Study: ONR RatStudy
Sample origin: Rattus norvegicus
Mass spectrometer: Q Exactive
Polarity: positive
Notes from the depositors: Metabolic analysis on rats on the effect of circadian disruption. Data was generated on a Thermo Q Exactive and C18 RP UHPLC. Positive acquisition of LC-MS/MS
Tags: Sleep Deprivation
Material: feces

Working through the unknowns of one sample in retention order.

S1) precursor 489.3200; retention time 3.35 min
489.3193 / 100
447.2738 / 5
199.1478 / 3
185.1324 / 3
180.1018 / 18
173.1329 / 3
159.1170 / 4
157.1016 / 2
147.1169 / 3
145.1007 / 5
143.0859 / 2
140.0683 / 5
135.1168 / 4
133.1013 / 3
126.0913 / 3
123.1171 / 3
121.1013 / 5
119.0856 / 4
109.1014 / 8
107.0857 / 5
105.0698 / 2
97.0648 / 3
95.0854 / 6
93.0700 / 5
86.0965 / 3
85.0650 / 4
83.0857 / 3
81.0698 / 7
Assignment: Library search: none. Formula: undetermined. Mass differences fit C3H6 to 447.2738. Fragments with one fitting formula: 145.1007 C11H13+, 121.1013 C9H13+, 109.1014 C8H13+, 95.0854 C7H11+, 81.0698 C6H9+.

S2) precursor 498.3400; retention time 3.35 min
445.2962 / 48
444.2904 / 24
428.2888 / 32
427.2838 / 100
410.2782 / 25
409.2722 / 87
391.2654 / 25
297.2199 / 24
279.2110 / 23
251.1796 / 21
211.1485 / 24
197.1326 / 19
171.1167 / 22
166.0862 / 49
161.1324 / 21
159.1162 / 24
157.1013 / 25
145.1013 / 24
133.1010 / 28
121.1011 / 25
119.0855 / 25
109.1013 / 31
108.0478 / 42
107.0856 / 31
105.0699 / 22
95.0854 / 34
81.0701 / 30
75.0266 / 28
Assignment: Best ion formula, uncertain: C27H48NO7+. This scan alone may not settle the call.

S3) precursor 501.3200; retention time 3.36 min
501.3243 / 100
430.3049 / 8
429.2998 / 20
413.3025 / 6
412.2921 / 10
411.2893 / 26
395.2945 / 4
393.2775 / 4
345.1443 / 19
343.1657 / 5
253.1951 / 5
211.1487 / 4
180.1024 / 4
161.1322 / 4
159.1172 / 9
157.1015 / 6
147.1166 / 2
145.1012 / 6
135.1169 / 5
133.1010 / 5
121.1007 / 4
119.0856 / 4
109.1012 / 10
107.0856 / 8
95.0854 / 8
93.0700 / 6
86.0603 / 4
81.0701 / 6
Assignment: Best ion formula, uncertain: C30H45O6+. The call may need more than this one scan.

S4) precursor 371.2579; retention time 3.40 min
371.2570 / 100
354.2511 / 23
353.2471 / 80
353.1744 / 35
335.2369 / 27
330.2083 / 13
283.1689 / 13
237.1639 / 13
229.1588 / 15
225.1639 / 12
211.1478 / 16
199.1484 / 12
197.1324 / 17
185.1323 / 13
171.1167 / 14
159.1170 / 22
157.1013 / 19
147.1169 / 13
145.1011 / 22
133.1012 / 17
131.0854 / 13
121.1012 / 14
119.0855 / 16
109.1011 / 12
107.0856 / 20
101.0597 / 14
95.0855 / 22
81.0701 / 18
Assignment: Likely formula C24H38O5 ([M+H-2H2O]+, ion C24H35O3+). Likely class: Steroids and steroid derivatives.
Possible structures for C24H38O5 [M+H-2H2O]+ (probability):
CC(CCC(=O)O)C1CCC2C3C(=CC(O)C12C)C1(C)CCC(O)CC1CC3O, p=0.08
CC(CCC(=O)O)C1CCC2C3C(=O)C(O)C4CC(O)CCC4(C)C3CCC12C, p=0.06
CC(CCC(=O)O)C1CCC2C3C(O)CC4CC(O)CCC4(C)C3C(=O)CC12C, p=0.04
something else, p=0.82

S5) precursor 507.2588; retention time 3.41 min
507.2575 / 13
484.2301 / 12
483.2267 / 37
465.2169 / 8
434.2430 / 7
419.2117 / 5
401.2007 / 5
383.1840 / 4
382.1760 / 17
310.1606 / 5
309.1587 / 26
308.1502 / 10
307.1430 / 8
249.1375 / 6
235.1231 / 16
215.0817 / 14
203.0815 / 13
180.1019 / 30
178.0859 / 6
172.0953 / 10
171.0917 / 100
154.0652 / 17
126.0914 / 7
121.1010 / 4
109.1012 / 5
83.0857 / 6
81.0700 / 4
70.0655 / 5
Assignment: Best ion formula, uncertain: C28H35N4O5+.

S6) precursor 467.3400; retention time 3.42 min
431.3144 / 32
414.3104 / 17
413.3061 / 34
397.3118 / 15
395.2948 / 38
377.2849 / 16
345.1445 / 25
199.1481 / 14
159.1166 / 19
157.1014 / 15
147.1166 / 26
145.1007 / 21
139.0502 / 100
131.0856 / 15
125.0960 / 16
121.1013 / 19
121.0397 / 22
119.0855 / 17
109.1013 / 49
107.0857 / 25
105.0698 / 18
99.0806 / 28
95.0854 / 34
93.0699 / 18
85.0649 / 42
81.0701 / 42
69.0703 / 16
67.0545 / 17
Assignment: Best ion formula, uncertain: C27H47O6+.

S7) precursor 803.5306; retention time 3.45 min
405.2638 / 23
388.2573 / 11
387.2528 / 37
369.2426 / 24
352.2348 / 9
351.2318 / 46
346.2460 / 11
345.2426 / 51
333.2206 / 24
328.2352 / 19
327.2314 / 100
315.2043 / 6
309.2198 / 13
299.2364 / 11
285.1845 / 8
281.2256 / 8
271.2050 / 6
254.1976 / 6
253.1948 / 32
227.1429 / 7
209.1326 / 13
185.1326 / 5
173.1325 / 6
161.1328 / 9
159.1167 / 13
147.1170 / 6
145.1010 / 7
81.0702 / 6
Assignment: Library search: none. Formula: undetermined. Fragments with one fitting formula: 161.1328 C12H17+, 159.1167 C12H15+, 147.1170 C11H15+, 145.1010 C11H13+, 81.0702 C6H9+.

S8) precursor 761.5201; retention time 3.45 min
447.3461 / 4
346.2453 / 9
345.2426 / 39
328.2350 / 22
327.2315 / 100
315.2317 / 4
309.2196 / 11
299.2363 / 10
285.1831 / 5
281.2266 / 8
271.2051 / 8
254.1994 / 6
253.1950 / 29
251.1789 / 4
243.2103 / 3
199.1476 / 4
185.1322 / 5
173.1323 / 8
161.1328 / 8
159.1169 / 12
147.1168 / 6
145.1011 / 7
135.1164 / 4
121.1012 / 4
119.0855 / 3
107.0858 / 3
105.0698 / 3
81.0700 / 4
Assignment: Best ion formula, uncertain: C44H73O10+.
Possible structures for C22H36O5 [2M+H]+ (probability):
Dinorhyocholic acid, CC(C(=O)O)C1CCC2C3C(O)C(O)C4CC(O)CCC4(C)C3CCC12C, p=0.30
Dinoravicholic acid, CC(C(=O)O)C1C(O)CC2C3C(O)CC4CC(O)CCC4(C)C3CCC21C, p=0.11
something else, p=0.59
